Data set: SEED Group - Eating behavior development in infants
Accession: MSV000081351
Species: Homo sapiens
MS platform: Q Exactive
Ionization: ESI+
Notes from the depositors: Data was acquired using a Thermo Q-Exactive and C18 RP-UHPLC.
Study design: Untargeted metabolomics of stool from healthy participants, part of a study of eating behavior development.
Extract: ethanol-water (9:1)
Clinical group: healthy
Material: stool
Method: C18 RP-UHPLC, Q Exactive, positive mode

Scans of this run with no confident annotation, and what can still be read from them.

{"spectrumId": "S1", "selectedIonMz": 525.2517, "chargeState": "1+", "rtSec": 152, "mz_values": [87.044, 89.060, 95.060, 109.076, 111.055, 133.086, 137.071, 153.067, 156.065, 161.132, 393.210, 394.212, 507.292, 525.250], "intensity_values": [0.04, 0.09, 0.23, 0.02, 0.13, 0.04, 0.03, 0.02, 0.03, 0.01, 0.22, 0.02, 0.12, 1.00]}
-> Ion formula C21H42NaO13+; adduct and structure open. This ion alone may not settle the call.

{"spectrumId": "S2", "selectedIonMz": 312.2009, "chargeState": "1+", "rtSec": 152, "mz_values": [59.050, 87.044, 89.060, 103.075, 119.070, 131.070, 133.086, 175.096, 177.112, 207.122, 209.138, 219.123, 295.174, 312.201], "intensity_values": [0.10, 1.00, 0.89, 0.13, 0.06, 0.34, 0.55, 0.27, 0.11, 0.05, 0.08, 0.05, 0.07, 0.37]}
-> C13H30NO7+; most likely C13H26O7 as [M+NH4]+. No structure assigned.
Chance of each structure for C13H26O7 [M+NH4]+: 0.29 COCCOCCOCCOCCOCCC(=O)OC | 0.04 OCCOCCOCCOCCOCCOCC1CO1 | 0.04 COCCOCCOCCOCCOCCOCC=O | 0.63 other
Peaks: 59.050: C3H7O+ | 87.044: C4H7O2+ | 89.060: C4H9O2+ | 103.075: C5H11O2+ | 119.070: C5H11O3+ | 131.070: C6H11O3+ | 177.112: C8H17O4+ | 207.122: C9H19O5+ | 209.138: C9H21O5+ | 219.123: C10H19O5+ | 295.174: C13H27O7+ | 312.201: C13H30NO7+ precursor

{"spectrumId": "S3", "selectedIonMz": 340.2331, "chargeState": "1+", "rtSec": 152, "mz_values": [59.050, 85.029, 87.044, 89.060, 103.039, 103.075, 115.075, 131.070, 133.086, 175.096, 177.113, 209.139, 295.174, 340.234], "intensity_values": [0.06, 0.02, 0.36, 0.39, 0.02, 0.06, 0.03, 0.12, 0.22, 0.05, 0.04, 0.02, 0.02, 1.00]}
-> Tentative composition C15H34NO7+. This ion alone may not settle the call.
Peaks: 59.050: C3H7O+ | 85.029: C4H5O2+ | 87.044: C4H7O2+ | 89.060: C4H9O2+ | 103.039: C4H7O3+ | 103.075: C5H11O2+ | 115.075: C6H11O2+ | 131.070: C6H11O3+ | 175.096: C8H15O4+ | 177.113: C8H17O4+ | 209.139: C9H21O5+ | 295.174: C13H27O7+ | 340.234: C15H34NO7+ precursor

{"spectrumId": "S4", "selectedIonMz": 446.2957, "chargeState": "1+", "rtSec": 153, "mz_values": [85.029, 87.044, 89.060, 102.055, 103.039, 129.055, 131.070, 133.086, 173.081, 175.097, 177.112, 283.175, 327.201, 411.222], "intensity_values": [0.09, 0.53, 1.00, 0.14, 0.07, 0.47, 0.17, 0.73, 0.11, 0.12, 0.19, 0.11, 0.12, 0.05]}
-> C19H44NO10+; most likely C19H40O10 as [M+NH4]+. No structure assigned. Likely class: Organooxygen compounds.
Chance of each structure for C19H40O10 [M+NH4]+: 0.30 nonaethylene glycol monomethyl ether, COCCOCCOCCOCCOCCOCCOCCOCCOCCO | 0.03 CC(O)COCCOCCOCCOCCOCCOCCOCCOCCO | 0.67 other
Peaks: 85.029: C4H5O2+ | 87.044: C4H7O2+ | 89.060: C4H9O2+ | 103.039: C4H7O3+ | 129.055: C6H9O3+ | 131.070: C6H11O3+ | 173.081: C8H13O4+ | 175.097: C8H15O4+ | 177.112: C8H17O4+ | 283.175: C12H27O7+ | 327.201: C14H31O8+

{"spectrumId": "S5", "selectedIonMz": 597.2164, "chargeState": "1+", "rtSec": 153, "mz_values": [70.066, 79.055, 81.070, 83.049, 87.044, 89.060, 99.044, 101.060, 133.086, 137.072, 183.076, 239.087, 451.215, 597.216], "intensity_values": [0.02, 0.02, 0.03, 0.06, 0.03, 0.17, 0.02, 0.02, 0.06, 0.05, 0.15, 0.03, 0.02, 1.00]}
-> Low-mass fragments fit 101.060 C5H9O2+, 99.044 C5H7O2+, 89.060 C4H9O2+, 87.044 C4H7O2+, 83.049 C5H7O+, 81.070 C6H9+, 79.055 C6H7+, 70.066 C4H8N+. Often a marker: 89.060 (polyethylene glycol unit); isomers are possible. No confident formula. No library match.

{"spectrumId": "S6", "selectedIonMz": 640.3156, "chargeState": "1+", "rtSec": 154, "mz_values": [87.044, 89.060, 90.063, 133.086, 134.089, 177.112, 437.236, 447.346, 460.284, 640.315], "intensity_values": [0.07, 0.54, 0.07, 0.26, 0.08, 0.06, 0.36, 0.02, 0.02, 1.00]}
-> C26H51NNaO15+; most likely C26H51NO15 as [M+Na]+. No structure assigned. This ion alone may not settle the call.
Peaks: 87.044: C4H7O2+ | 89.060: C4H9O2+ | 177.112: C8H17O4+ | 437.236: C18H38NaO10+ | 640.315: C26H51NNaO15+ precursor

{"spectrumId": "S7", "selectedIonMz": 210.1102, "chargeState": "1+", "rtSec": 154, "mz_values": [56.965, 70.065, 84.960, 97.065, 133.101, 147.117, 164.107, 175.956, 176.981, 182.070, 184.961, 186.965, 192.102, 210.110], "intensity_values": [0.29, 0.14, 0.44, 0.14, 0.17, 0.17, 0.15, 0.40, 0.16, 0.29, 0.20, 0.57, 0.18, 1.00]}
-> Ion formula C9H17NNaO3+; adduct and structure open. This ion alone may not settle the call.

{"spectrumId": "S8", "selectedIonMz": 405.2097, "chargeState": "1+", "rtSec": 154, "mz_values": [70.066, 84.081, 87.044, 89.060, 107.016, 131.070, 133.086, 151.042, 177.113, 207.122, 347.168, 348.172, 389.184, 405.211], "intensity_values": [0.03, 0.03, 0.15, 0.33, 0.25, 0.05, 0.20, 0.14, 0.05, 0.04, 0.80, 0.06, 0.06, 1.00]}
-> C17H34NaO9+; most likely C17H34O9 as [M+Na]+. No structure assigned. This ion alone may not settle the call.
Peaks: 87.044: C4H7O2+ | 89.060: C4H9O2+ | 131.070: C6H11O3+ | 177.113: C8H17O4+ | 207.122: C9H19O5+ | 347.168: C14H28NaO8+ | 405.211: C17H34NaO9+ precursor

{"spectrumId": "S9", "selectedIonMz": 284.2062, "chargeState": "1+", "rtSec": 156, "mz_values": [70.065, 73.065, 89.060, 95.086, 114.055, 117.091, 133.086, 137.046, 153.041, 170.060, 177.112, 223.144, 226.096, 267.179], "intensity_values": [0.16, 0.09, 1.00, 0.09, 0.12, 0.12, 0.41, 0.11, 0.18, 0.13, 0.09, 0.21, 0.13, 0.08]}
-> C12H30NO6+; most likely C12H26O6 as [M+NH4]+. No structure assigned. Likely class: Organooxygen compounds. A better scan would help confirm this.
Chance of each structure for C12H26O6 [M+NH4]+: 0.40 3,6,9,12,15-Pentaoxaheptadecan-1-ol, CCOCCOCCOCCOCCOCCO | 0.60 other
Peaks: 73.065: C4H9O+ | 89.060: C4H9O2+ | 95.086: C7H11+ | 117.091: C6H13O2+ | 267.179: C12H27O6+

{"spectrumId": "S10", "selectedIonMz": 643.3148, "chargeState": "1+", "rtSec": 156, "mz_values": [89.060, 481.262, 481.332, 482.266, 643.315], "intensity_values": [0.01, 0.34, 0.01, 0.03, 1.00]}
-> Tentative composition C26H52NaO16+. A better scan would help confirm this.
Peaks: 481.262: C20H42NaO11+ | 643.315: C26H52NaO16+ precursor

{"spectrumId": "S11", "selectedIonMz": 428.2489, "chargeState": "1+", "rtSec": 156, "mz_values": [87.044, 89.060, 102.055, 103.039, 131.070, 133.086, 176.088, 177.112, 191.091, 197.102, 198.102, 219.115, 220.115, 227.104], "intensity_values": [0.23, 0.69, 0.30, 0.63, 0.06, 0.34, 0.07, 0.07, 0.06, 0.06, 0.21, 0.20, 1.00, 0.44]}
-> C18H38NO10+; most likely C18H37NO10 as [M+H]+. No structure assigned. A better scan would help confirm this.
Chance of each structure for C18H37NO10 [M+H]+: 0.06 NC(=O)COCCOCCOCCOCCOCCOCCOCCOCCO (in silico) | 0.06 CNC(=O)OCCOCCOCCOCCOCCOCCOCCOCCO (in silico) | 0.88 other
Peaks: 87.044: C4H7O2+ | 89.060: C4H9O2+ | 102.055: C4H8NO2+ | 103.039: C4H7O3+ | 131.070: C6H11O3+ | 177.112: C8H17O4+ | 191.091: C8H15O5+ | 197.102: C7H17O6+

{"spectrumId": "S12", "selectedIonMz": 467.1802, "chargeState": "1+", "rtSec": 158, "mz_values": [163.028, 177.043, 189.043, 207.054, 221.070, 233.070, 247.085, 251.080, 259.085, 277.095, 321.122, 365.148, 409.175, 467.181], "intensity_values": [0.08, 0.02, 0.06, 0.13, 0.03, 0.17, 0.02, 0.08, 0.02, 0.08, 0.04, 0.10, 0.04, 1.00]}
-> Tentative composition C25H27N2O7+. This ion alone may not settle the call.

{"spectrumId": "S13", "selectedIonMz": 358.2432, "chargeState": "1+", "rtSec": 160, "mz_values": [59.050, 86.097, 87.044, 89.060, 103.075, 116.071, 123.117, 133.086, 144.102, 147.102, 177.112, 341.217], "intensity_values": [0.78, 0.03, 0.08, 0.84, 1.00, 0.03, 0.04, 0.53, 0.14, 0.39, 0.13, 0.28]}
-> Likely COCCOCCOCCOCCOCCOCCOCCO (C15H32O8, [M+NH4]+). Likely class: Organooxygen compounds.
Chance of each structure for C15H32O8 [M+NH4]+: 0.74 COCCOCCOCCOCCOCCOCCOCCO | 0.26 other
Peaks: 59.050: C3H7O+ | 87.044: C4H7O2+ | 89.060: C4H9O2+ | 103.075: C5H11O2+ | 147.102: C7H15O3+ | 177.112: C8H17O4+ | 341.217: C15H33O8+

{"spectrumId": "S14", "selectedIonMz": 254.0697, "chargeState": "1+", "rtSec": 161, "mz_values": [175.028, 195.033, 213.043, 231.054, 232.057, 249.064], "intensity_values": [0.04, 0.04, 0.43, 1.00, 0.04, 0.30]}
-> Reads as metal adduct ion.

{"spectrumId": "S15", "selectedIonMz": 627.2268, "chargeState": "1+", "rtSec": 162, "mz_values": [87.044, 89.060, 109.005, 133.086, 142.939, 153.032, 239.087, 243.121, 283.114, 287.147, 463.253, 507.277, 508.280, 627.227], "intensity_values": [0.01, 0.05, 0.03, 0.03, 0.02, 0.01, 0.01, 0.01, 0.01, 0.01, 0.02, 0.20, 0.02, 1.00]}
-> Tentative composition C24H44KO16+. This ion alone may not settle the call.

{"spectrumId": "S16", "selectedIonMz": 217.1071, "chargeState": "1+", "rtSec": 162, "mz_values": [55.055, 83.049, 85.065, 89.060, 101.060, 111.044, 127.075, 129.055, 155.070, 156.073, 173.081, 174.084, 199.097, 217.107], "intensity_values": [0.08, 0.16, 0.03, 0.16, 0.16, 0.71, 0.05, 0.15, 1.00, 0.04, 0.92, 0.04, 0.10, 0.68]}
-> Tentatively Lactone G (AA-DEG), O=C1CCCCC(=O)OCCOCCO1 (C10H16O5, [M+H]+).
Chance of each structure for C10H16O5 [M+H]+: 0.63 Lactone G (AA-DEG), O=C1CCCCC(=O)OCCOCCO1 | 0.37 other
Peaks: 55.055: C4H7+ | 83.049: C5H7O+ | 89.060: C4H9O2+ | 101.060: C5H9O2+ | 111.044: C6H7O2+ | 127.075: C7H11O2+ | 129.055: C6H9O3+ | 155.070: C8H11O3+ | 173.081: C8H13O4+ | 199.097: C10H15O4+ | 217.107: C10H17O5+ precursor

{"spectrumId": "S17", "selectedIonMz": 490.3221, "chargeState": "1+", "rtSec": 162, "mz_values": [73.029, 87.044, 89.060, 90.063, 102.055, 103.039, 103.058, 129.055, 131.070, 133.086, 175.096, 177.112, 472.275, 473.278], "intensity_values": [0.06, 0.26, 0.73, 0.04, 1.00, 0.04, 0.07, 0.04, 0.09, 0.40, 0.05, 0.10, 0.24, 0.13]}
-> Tentative composition C21H48NO11+.
Peaks: 73.029: C3H5O2+ | 87.044: C4H7O2+ | 89.060: C4H9O2+ | 103.039: C4H7O3+ | 131.070: C6H11O3+ | 175.096: C8H15O4+ | 177.112: C8H17O4+

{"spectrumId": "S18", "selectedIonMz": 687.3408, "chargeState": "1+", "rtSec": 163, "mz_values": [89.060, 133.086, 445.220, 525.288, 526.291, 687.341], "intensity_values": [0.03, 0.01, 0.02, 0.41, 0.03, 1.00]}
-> C28H56NaO17+; most likely C28H56O17 as [M+Na]+. No structure assigned.
Chance of each structure for C28H56O17 [M+Na]+: 0.18 OCCOCCOCCOCCOCCOCCOCCOCCOCCOCCOCCOC1OC(CO)C(O)C(O)C1O (in silico) | 0.82 other
Peaks: 89.060: C4H9O2+ | 525.288: C22H46NaO12+ | 687.341: C28H56NaO17+ precursor

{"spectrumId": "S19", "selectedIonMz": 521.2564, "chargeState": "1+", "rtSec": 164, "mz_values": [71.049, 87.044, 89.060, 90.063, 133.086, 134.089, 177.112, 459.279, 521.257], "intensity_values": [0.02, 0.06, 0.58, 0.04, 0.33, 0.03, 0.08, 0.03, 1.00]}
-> C22H42NaO12+; most likely C22H42O12 as [M+Na]+. No structure assigned. This ion alone may not settle the call.
Peaks: 71.049: C4H7O+ | 87.044: C4H7O2+ | 89.060: C4H9O2+ | 177.112: C8H17O4+ | 521.257: C22H42NaO12+ precursor

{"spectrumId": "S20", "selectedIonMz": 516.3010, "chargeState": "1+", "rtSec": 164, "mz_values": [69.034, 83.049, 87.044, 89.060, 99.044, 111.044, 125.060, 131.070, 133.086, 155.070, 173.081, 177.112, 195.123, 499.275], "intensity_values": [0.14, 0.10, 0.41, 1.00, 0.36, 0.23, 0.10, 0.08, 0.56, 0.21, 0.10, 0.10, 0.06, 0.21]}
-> Tentative composition C22H46NO12+.
Chance of each structure for C22H42O12 [M+NH4]+: 0.28 OCCOCCOCCOCCOC1COC2C(OCCOCCOCCOCCO)COC12 | 0.06 O=C(CCCCC(=O)OCCOCCOCCOCCO)OCCOCCOCCOCCO | 0.03 OCCOCCOCCOCCOCCOC1COC2C(OCCOCCOCCO)COC12 (in silico) | 0.63 other
Peaks: 69.034: C4H5O+ | 83.049: C5H7O+ | 87.044: C4H7O2+ | 89.060: C4H9O2+ | 99.044: C5H7O2+ | 111.044: C6H7O2+ | 125.060: C7H9O2+ | 131.070: C6H11O3+ | 155.070: C8H11O3+ | 173.081: C8H13O4+ | 177.112: C8H17O4+ | 195.123: C8H19O5+ | 499.275: C22H43O12+

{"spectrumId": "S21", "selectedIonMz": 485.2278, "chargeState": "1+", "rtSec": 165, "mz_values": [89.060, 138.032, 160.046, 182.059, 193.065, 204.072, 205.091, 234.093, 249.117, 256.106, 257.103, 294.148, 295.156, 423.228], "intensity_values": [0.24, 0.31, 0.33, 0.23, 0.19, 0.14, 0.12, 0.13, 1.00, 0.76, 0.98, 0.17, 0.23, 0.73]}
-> Low-mass fragments fit 89.060 C4H9O2+. Often a marker: 89.060 (polyethylene glycol unit); isomers are possible. No confident formula. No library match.

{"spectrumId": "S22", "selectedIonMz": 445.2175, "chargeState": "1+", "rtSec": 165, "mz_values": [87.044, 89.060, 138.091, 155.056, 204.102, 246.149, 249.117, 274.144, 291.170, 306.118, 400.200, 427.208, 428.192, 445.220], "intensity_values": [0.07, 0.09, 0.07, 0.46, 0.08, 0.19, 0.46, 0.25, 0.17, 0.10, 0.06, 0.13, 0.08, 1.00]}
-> Losses from the precursor: NH3 to 428.192, H2O to 427.208. Low-mass fragments fit 89.060 C4H9O2+, 87.044 C4H7O2+. Often a marker: 89.060 (polyethylene glycol unit); isomers are possible. No confident formula. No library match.

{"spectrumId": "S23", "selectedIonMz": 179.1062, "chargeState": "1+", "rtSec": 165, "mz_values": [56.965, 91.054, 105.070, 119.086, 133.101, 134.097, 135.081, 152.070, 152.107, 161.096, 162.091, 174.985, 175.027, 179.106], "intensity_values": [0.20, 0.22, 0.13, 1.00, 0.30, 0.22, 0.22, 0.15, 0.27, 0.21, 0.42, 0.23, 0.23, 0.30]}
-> C11H15O2+; most likely C11H14O2 as [M+H]+. No structure assigned.
Peaks: 91.054: C7H7+ | 105.070: C8H9+ | 119.086: C9H11+ | 135.081: C9H11O+ | 161.096: C11H13O+ | 179.106: C11H15O2+ precursor

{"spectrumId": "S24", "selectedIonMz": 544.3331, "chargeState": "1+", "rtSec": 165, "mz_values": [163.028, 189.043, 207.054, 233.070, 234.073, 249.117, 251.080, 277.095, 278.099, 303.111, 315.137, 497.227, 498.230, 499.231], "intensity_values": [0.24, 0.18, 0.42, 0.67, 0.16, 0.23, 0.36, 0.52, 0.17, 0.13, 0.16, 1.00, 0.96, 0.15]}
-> Tentative composition C24H50NO12+. A better scan would help confirm this.

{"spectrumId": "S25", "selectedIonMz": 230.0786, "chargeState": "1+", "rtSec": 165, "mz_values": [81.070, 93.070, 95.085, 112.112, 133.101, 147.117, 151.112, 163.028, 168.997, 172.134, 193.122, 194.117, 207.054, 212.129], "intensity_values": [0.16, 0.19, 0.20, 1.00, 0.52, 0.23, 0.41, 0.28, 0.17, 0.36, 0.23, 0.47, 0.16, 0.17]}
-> Tentative composition C11H13NNaO3+. A better scan would help confirm this. Much of the strong signal is not assigned to this ion.

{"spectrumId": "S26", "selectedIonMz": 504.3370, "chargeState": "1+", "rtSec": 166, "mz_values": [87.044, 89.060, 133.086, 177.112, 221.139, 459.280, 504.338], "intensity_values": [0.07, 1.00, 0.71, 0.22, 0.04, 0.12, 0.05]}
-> Tentatively CCOCCOCCOCCOCCOCCOCCOCCOCCOCCOCCO (C22H46O11, [M+NH4]+). Likely class: Organooxygen compounds.
Chance of each structure for C22H46O11 [M+NH4]+: 0.64 CCOCCOCCOCCOCCOCCOCCOCCOCCOCCOCCO | 0.03 OCCOCCOCCOCCOCCCCOCCOCCOCCOCCOCCO | 0.33 other
Peaks: 87.044: C4H7O2+ | 89.060: C4H9O2+ | 177.112: C8H17O4+ | 459.280: C20H43O11+ | 504.338: C22H50NO11+ precursor

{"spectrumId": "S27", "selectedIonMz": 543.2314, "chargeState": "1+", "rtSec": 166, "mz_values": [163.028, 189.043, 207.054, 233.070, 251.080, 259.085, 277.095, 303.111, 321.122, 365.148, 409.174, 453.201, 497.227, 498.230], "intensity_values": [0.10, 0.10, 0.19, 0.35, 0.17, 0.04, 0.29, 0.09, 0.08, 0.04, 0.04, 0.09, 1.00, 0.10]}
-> Tentative composition C26H36N2NaO9+. This ion alone may not settle the call.
Peaks: 233.070: C13H10N2NaO+ | 251.080: C13H12N2NaO2+ | 277.095: C15H14N2NaO2+ | 303.111: C17H16N2NaO2+ | 321.122: C17H18N2NaO3+ | 497.227: C25H34N2NaO7+

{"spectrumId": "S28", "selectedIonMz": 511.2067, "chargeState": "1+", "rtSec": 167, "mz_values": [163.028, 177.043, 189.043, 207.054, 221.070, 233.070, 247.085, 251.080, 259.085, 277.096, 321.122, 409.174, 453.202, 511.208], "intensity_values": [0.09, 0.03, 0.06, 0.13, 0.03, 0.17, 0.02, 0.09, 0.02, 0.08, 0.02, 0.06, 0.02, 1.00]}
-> Ranked ion formulas (unconfirmed): C23H37NaO9P+, score 0.08. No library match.

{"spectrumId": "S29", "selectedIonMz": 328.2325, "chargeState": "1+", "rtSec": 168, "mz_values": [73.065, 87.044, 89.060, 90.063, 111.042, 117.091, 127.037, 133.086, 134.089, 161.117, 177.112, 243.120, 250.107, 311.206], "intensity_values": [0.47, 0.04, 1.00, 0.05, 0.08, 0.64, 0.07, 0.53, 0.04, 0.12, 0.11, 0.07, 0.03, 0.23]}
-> Likely CCOCCOCCOCCOCCOCCOCCO (C14H30O7, [M+NH4]+). Likely class: Organooxygen compounds.
Chance of each structure for C14H30O7 [M+NH4]+: 0.70 CCOCCOCCOCCOCCOCCOCCO | 0.30 other
Peaks: 73.065: C4H9O+ | 87.044: C4H7O2+ | 89.060: C4H9O2+ | 117.091: C6H13O2+ | 161.117: C8H17O3+ | 177.112: C8H17O4+ | 311.206: C14H31O7+
